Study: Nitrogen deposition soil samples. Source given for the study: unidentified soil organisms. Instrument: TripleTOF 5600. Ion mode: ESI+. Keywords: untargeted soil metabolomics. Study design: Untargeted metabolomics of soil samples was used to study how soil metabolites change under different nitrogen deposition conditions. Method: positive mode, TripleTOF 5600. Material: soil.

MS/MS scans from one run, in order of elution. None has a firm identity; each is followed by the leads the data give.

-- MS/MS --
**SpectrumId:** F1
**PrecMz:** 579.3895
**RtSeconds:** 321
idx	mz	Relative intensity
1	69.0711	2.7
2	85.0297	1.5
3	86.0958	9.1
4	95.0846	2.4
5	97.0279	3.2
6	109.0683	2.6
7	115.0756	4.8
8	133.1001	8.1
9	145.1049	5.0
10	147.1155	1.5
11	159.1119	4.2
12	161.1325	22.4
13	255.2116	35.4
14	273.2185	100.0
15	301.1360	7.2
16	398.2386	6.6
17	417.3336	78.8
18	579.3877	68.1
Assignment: Losses from the precursor: C6H10O5 to 417.3336. Fragments with one fitting formula: 86.0958 C5H12N+. Formula: undetermined. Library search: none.

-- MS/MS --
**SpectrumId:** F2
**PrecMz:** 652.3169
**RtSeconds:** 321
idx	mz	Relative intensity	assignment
1	69.0360	51.0
2	155.0704	100.0	C8H11O3+
3	161.1321	13.1	C12H17+
4	173.0797	22.8	C8H13O4+
5	187.0977	10.8	C9H15O4+
6	205.1038	9.1	C16H13+
7	241.1066	15.9	C12H17O5+
8	259.1221	33.1
9	291.1418	14.8
10	327.1449	14.3	C16H23O7+
11	345.1544	54.3	C16H25O8+
12	377.1759	35.4
13	389.1962	9.4
14	431.2052	16.4
15	463.2159	25.4	C21H35O11+
16	517.2440	14.4	C28H37O9+
17	549.2266	14.8
18	549.2547	11.1	C25H41O13+
19	617.2958	11.8
20	635.2692	12.0
21	635.2966	61.6	C29H47O15+
22	635.3849	8.0
Assignment: Best ion formula, uncertain: C29H50NO15+. Class: Carboxylic acids and derivatives. Estimated probability 0.78.

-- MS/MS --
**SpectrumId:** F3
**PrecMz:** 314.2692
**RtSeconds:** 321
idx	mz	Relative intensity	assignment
1	43.0553	11.5	C3H7+
2	67.0534	52.8	C5H7+
3	69.0778	4.9
4	79.0543	15.6	C6H7+
5	81.0717	71.0	C6H9+
6	93.0685	31.1
7	95.0864	80.0	C7H11+
8	99.0828	17.5
9	103.0363	11.9
10	105.0692	24.0	C8H9+
11	107.0844	9.1	C8H11+
12	121.0934	100.0
13	123.1130	19.5
14	137.1308	13.7
15	179.0790	31.4
16	261.2282	37.9
17	279.2234	29.4
Assignment: Composition C18H36NO3+; not identified further. Estimated probability 0.94.

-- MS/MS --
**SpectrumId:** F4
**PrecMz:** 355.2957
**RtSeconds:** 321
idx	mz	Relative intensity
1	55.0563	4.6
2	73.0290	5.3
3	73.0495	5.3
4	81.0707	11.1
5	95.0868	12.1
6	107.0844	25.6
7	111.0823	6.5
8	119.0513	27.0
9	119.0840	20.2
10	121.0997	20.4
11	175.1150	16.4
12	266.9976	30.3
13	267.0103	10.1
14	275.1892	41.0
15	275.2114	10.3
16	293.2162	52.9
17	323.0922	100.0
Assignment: Composition C20H39N2O3+; not identified further. Another ion of the same compound would help confirm this. Much of the strong signal is not assigned to this ion.

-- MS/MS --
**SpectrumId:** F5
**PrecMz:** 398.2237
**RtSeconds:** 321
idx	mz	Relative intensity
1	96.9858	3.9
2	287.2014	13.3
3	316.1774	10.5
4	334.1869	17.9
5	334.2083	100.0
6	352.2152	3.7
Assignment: Losses from the precursor: CH2O2 + H2O to 334.2083. Formula: undetermined. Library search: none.

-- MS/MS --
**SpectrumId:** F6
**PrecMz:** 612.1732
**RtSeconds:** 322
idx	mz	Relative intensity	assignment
1	73.0494	9.7
2	137.0614	8.9	C8H9O2+
3	147.0639	13.8
4	149.0204	9.3
5	193.0475	7.9
6	237.0801	17.5
7	237.0884	5.8
8	268.0199	28.0
9	283.0362	4.8
10	283.0503	9.6
11	326.9651	10.3
12	334.2392	13.9
13	355.0585	17.9
14	356.0706	17.9
15	357.0639	57.0
16	357.0847	14.3	C15H17O10+
17	385.0872	16.8
18	385.1111	11.2
19	420.0875	7.8
20	533.1351	4.4
21	571.3010	18.2
22	577.1354	100.0	C30H25O12+
Assignment: Best ion formula, uncertain: C30H30NO13+. This scan alone may not settle the call. Estimated probability 0.86.

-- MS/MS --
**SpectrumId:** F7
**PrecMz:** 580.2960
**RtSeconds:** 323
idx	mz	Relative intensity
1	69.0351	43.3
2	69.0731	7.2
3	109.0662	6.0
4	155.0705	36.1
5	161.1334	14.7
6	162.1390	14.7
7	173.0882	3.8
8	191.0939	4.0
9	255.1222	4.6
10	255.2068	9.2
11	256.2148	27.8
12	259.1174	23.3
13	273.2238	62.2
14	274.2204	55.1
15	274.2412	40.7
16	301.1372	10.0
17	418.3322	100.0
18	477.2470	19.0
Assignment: Fragments with one fitting formula: 161.1334 C12H17+, 109.0662 C7H9O+, 69.0351 C4H5O+. Formula: undetermined. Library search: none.

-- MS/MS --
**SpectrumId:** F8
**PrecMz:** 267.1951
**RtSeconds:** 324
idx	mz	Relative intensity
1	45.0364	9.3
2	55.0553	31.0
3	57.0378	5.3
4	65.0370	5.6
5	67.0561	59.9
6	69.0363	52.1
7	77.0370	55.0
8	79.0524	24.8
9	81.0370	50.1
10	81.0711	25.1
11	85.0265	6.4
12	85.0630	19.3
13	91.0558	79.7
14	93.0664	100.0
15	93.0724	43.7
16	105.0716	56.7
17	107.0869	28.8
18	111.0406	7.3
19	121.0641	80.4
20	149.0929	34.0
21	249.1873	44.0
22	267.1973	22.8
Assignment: Best ion formula, uncertain: C16H27O3+. This scan alone may not settle the call. Much of the strong signal is not assigned to this ion.

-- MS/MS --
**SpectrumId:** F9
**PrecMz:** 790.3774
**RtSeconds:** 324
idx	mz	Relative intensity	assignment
1	105.0703	26.5	C8H9+
2	119.0502	1.0
3	121.0652	8.9	C8H9O+
4	129.0547	1.3
5	147.0657	3.3
6	267.1227	12.0	C14H19O5+
7	281.1021	2.6
8	369.1707	2.8
9	387.1804	100.0	C22H27O6+
10	388.1790	1.3
11	404.2065	25.5	C22H30NO6+
Assignment: C44H56NO12+; most likely C22H26O6 as [2M+NH4]+. No structure assigned. Another ion of the same compound would help confirm this. Estimated probability 0.79.

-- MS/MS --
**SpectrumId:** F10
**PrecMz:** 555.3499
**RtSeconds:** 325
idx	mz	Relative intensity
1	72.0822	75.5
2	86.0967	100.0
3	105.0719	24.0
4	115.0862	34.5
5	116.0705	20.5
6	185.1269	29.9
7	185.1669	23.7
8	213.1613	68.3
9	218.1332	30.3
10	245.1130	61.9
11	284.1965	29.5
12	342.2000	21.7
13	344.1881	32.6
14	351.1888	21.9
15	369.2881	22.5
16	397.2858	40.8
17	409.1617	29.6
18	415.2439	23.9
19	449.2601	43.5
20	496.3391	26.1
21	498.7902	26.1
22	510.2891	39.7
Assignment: Fragments with one fitting formula: 116.0705 C5H10NO2+, 115.0862 C5H11N2O+, 86.0967 C5H12N+, 72.0822 C4H10N+. Formula: undetermined. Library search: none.

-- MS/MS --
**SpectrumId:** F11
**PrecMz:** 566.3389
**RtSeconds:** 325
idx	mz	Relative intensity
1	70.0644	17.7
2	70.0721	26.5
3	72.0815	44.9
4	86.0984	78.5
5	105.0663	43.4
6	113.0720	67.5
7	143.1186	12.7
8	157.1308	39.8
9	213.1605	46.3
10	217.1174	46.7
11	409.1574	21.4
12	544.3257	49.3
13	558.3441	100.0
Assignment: Fragments with one fitting formula: 113.0720 C5H9N2O+, 72.0815 C4H10N+, 70.0644 C4H8N+. Formula: undetermined. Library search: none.

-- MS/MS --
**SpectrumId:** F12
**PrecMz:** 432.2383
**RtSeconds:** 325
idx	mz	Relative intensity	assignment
1	46.0685	12.7
2	69.0352	3.7
3	77.0412	1.9
4	79.0575	2.3
5	81.0350	1.6
6	83.0502	3.2
7	85.0292	2.8
8	91.0559	1.9
9	93.0709	6.8	C7H9+
10	103.0563	3.6
11	105.0708	100.0	C8H9+
12	111.0468	4.2
13	119.0514	5.7
14	121.0659	31.0	C8H9O+
15	129.0557	5.0	C6H9O3+
16	147.0654	6.5	C6H11O4+
17	267.1192	6.8
18	369.1761	5.9
19	387.1800	33.7	C22H27O6+
20	409.1657	2.5
21	414.2915	1.6
22	432.2386	13.0	C24H34NO6+ precursor
Assignment: Best ion formula, uncertain: C24H34NO6+. Estimated probability 0.85.

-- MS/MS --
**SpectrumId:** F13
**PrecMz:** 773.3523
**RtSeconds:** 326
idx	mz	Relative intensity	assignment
1	69.0350	2.4
2	93.0701	3.5
3	105.0707	46.9	C8H9+
4	111.0484	2.3
5	119.0496	4.8	C8H7O+
6	121.0661	8.2	C8H9O+
7	147.0656	6.2	C6H11O4+
8	249.1113	15.2	C14H17O4+
9	265.1163	1.6
10	267.1218	8.7	C14H19O5+
11	293.1071	8.7
12	369.1583	2.8
13	369.1719	11.7	C22H25O5+
14	383.1563	7.6	C15H27O11+
15	387.1800	53.2	C22H27O6+
16	387.2055	1.9
17	388.1881	2.9
18	398.2430	51.1
19	409.1500	3.9
20	489.2271	100.0	C30H33O6+
Assignment: C44H53O12+; most likely C22H26O6 as [2M+H]+. No structure assigned. Another ion of the same compound would help confirm this. Estimated probability 0.72.

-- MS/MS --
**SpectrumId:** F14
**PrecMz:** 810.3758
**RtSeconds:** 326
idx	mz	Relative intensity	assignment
1	69.0340	4.6	C4H5O+
2	103.0562	5.6
3	105.0710	54.7	C8H9+
4	121.0665	38.3	C8H9O+
5	129.0563	9.9	C6H9O3+
6	145.0495	4.4	C6H9O4+ (piece *CC(=O)OC(C)CC(=O)O)
7	147.0673	12.5
8	155.0676	8.0
9	173.0832	3.6
10	241.1042	11.7	C19H13+
11	267.1244	29.2	C14H19O5+
12	327.1404	8.3	C23H19O2+
13	345.1543	12.4	C16H25O8+
14	369.1688	6.2	C22H25O5+
15	376.2658	4.1	C26H34NO+
16	387.1804	100.0	C22H27O6+
17	425.1331	46.8
18	431.1818	8.1	C34H23+
19	435.3255	18.6	C30H43O2+
20	517.2381	7.3
21	603.2667	9.0	C28H43O14+
22	810.3761	26.8	C36H60NO19+ precursor
Assignment: Likely CC(O)CC(=O)OC(C)CC(=O)OC(C)CC(=O)OC(C)CC(=O)OC(C)CC(=O)OC(C)CC(=O)OC(C)CC(=O)OC(C)CC(=O)OC(C)CC(=O)O (C36H56O19, [M+NH4]+). Estimated probability 0.73.
Ranked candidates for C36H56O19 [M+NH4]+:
  CC(O)CC(=O)OC(C)CC(=O)OC(C)CC(=O)OC(C)CC(=O)OC(C)CC(=O)OC(C)CC(=O)OC(C)CC(=O)OC(C)CC(=O)OC(C)CC(=O)O 0.73
  not listed 0.27

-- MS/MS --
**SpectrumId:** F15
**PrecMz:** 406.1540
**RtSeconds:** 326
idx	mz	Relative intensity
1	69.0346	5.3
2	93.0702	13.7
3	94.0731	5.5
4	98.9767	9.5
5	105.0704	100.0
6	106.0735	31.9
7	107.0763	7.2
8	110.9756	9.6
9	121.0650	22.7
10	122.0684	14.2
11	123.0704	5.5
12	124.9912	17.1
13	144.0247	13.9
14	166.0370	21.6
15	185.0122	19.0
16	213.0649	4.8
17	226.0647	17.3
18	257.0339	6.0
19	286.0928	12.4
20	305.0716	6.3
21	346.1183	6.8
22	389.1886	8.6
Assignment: Fragments with one fitting formula: 105.0704 C8H9+, 93.0702 C7H9+. Formula: undetermined. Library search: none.

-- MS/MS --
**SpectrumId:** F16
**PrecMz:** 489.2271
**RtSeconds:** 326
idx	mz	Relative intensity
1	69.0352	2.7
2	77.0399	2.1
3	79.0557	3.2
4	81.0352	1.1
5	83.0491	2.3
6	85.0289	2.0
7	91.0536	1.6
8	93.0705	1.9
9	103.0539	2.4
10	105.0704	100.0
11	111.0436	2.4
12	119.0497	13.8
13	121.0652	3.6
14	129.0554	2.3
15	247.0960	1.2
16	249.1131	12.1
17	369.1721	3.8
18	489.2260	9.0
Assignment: Fragments with one fitting formula: 105.0704 C8H9+. Tentative formulas, best first: C30H33O6+ (score 0.26, explains 100%). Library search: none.

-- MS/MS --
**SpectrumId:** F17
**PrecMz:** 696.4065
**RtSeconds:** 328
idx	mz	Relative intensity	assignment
1	105.0703	7.1	C8H9+
2	137.0953	9.3	C9H13O+
3	141.0921	4.7	C8H13O2+
4	143.0716	3.5
5	163.1129	1.3
6	177.0513	5.3
7	191.1456	14.4
8	208.1700	5.7	C13H22NO+
9	257.1897	11.9	C18H25O+
10	275.1951	20.5
11	275.2065	8.2
12	292.2242	100.0
13	293.2091	23.7
14	310.1743	5.2
15	310.2389	64.4	C18H32NO3+
16	360.1318	1.9
17	387.1793	7.8	C22H27O6+
18	398.2527	7.9
19	409.1571	20.0
20	410.1667	17.0
21	481.1726	8.7
22	499.1698	6.6
Assignment: Best ion formula, uncertain: C40H58NO9+. Estimated probability 0.51.

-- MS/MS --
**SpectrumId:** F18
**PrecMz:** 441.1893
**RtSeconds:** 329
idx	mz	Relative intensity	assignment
1	137.0597	31.0	C8H9O2+
2	161.0619	11.8
3	215.0696	8.0	C13H11O3+
4	235.0786	10.9
5	236.0793	6.2
6	246.0756	7.8
7	247.0751	14.6	C17H11O2+
8	257.0593	7.6
9	261.0863	21.4
10	263.0703	6.2	C17H11O3+
11	264.0858	10.8
12	265.0850	6.6	C17H13O3+
13	274.0646	15.0
14	275.0673	7.5
15	276.0778	6.3
16	278.0870	13.1
17	289.0845	44.3
18	291.0603	8.1
19	306.0861	18.3
20	307.0981	50.6	C19H15O4+
21	321.1100	100.0	C20H17O4+
22	339.1223	14.0	C20H19O5+
Assignment: [M+H]+ of C25H28O7; a weak lead is COc1cc(C2Oc3c(OC)cc(C=CC=O)cc3C2COC(=O)CC(C)C)ccc1O or something close to it. This scan alone may not settle the call. Estimated probability 0.51.
Ranked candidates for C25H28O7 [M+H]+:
  COc1cc(C2Oc3c(OC)cc(C=CC=O)cc3C2COC(=O)CC(C)C)ccc1O 0.35
  not listed 0.65

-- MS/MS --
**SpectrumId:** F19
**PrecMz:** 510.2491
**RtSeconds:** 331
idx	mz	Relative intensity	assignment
1	91.0549	22.1	C7H7+
2	105.0736	32.7
3	107.0495	98.7	C7H7O+
4	119.0554	25.3
5	121.0664	43.1	C8H9O+
6	131.0905	19.9
7	133.0663	73.4	C9H9O+
8	136.0752	35.5
9	145.0635	74.9
10	159.0845	25.6
11	163.0766	100.0	C10H11O2+
12	181.0849	64.4	C10H13O3+
13	277.1235	19.3	C19H17O2+
14	284.1424	48.9	C21H18N+
15	296.1095	20.0
16	307.1278	25.4
17	311.1472	40.9	C16H23O6+
18	312.1433	20.5	C15H22NO6+
19	325.1393	31.4
20	411.2078	64.7
21	475.2102	60.1	C29H31O6+
22	492.2866	19.3
Assignment: Composition C29H36NO7+; not identified further. Class: Benzene and substituted derivatives. This scan alone may not settle the call. Estimated probability 0.96.

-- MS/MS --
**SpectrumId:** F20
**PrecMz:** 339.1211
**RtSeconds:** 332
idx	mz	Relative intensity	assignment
1	65.0401	6.8	C5H5+
2	77.0383	13.5	C6H5+
3	91.0542	8.0	C7H7+
4	102.0483	12.7
5	103.0540	6.4	C8H7+
6	105.0715	7.2	C8H9+
7	115.0572	6.0
8	119.0454	7.6
9	133.0811	6.5
10	144.0611	7.6
11	147.0455	18.6	C9H7O2+
12	149.0623	6.0
13	162.0708	12.5
14	177.0562	11.2	C10H9O3+
15	191.0835	17.4
16	215.0694	10.2	C13H11O3+
17	218.0782	6.2
18	219.0808	16.6	C16H11O+
19	221.1241	6.2
20	289.0778	7.1
21	307.0975	100.0	C19H15O4+
22	339.1161	12.9
Assignment: Best ion formula, uncertain: C20H19O5+. This scan alone may not settle the call. Estimated probability 0.88.

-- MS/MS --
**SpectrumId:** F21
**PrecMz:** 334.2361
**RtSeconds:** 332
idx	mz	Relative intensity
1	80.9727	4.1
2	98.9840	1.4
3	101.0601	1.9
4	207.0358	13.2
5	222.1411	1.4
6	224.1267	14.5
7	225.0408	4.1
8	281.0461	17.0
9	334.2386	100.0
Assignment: Composition C18H33NNaO3+; not identified further. Another ion of the same compound would help confirm this.

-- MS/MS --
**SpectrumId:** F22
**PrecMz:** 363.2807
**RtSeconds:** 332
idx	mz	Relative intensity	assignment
1	134.1002	1.5
2	146.0973	6.1	C10H12N+
3	155.0723	6.2
4	176.1420	13.3
5	186.1294	44.5	C13H16N+
6	363.2784	100.0	C25H35N2+ precursor
Assignment: [M+H]+ of C25H34N2; a weak lead is Bis(2,6-diisopropylphenyl)carbodiimide, CC(C)c1cccc(C(C)C)c1N=C=Nc1c(C(C)C)cccc1C(C)C or something close to it. Estimated probability 0.53.
Ranked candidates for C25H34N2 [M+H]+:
  Bis(2,6-diisopropylphenyl)carbodiimide, CC(C)c1cccc(C(C)C)c1N=C=Nc1c(C(C)C)cccc1C(C)C 0.48
  not listed 0.52
